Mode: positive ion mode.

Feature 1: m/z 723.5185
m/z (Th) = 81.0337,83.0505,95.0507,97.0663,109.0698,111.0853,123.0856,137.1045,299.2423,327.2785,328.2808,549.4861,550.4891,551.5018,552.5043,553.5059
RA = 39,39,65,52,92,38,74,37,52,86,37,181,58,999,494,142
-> Best ion formula, uncertain: C38H76O10P+. It comes off at 391 s.
Peak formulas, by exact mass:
- 551.5018 C35H67O4+ (loss of C3H9O6P)
- 549.4861 C35H65O4+ (loss of C3H11O6P)

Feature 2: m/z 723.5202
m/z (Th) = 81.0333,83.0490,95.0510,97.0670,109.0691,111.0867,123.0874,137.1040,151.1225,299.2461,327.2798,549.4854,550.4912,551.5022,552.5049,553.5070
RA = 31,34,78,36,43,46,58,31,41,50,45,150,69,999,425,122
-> Best ion formula, uncertain: C38H76O10P+. It comes off at 393 s.
Peak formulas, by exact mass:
- 551.5022 C35H67O4+ (loss of C3H9O6P)

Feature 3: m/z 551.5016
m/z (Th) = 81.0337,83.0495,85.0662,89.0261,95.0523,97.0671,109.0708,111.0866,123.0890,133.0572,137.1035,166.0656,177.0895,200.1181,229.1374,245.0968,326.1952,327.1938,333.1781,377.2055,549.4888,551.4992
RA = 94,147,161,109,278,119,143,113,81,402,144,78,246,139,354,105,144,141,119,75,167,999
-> By mass alone: 166.0656 C12H8N+, 83.0495 C5H7O+, 81.0337 C5H5O+. It comes off at 401 s.

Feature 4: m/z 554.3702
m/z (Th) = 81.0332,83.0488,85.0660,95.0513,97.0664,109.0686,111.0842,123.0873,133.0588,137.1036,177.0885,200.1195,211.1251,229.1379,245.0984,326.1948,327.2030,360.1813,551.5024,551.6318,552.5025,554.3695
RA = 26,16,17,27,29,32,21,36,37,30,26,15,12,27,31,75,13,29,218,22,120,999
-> By mass alone: 83.0488 C5H7O+, 81.0332 C5H5O+. It comes off at 404 s.

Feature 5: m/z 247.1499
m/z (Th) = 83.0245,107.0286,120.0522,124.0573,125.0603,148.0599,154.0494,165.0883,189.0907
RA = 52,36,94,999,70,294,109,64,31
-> Unknown. It comes off at 409 s.

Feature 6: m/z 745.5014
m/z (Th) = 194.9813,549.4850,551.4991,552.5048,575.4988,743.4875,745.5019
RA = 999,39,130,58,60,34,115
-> Best ion formula, uncertain: C38H75NaO10P+. It comes off at 409 s.
Peak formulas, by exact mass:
- 745.5019 C38H75NaO10P+ (precursor)
- 551.4991 C33H68NaO4+ (loss of C5H7O6P)

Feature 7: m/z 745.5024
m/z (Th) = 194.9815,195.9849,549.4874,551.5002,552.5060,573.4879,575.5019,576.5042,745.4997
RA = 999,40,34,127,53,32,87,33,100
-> Best ion formula, uncertain: C38H75NaO10P+. Another ion of the same compound would help confirm this. Estimated probability 0.56. It comes off at 411 s.
Peak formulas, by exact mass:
- 745.4997 C38H75NaO10P+ (precursor)
- 551.5002 C33H68NaO4+ (loss of C5H7O6P)

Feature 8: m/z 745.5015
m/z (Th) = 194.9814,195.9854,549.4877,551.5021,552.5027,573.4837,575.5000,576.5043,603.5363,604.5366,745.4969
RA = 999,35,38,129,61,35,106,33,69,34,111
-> Best ion formula, uncertain: C38H75NaO10P+. It comes off at 414 s.
Peak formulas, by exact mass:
- 745.4969 C38H75NaO10P+ (precursor)
- 575.5000 C35H68NaO4+ (loss of C3H7O6P)

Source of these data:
Study organism: Skin microbe isolates
Mass spectrometer: impact HD
Material: culture extract of skin isolate
Extract: SPE HLB, 100% MeOH elution
Setting: human skin isolate
Medium: TSB
Dataset: Human Skin Microbiome Isolates
MassIVE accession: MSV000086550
